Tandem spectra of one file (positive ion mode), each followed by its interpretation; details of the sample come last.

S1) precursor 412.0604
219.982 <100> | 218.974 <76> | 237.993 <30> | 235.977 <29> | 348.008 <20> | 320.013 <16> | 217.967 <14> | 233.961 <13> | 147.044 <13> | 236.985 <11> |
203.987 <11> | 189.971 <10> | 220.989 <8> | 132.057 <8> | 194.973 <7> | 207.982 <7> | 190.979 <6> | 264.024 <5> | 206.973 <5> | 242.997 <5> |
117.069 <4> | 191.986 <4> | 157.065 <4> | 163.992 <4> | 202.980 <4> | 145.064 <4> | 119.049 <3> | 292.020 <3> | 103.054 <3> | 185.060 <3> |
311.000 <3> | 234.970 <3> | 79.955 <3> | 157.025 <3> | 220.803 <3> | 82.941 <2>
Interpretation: Ranked ion formulas (unconfirmed): C19H14N3O6S+ 0.56. If right, neutral C19H13N3O6S, [M+H]+. Assuming C19H14N3O6S+: fragments: 264.024 C10H6N3O6+, 147.044 C9H7O2+. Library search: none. RT = 7.6 min

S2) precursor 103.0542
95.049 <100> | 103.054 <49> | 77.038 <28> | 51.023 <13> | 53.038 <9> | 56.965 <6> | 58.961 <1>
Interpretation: The ion is C8H7+. Much of the strong signal is not assigned to this ion. RT = 7.6 min

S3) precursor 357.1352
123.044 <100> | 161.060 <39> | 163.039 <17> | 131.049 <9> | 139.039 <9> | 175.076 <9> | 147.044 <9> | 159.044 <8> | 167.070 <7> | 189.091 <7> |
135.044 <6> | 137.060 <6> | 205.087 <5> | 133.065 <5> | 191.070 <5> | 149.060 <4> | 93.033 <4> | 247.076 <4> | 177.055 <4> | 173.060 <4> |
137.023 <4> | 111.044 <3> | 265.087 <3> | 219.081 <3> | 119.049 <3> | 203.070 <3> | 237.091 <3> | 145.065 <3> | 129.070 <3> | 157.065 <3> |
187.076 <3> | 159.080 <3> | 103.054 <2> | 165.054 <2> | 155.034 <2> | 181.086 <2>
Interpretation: Small ions: 167.070 C9H11O3+, 139.039 C7H7O3+, 137.060 C8H9O2+, 123.044 C7H7O2+. No confident formula. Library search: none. RT = 7.6 min

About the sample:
Organism or sample type: Piper
Mass spectrometer: Orbitrap ID-X
Preparation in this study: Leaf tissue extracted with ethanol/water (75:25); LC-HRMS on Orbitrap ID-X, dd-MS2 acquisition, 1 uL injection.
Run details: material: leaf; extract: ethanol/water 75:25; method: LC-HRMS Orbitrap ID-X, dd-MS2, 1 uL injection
Title: Piper Plants LC-HRMS Screening
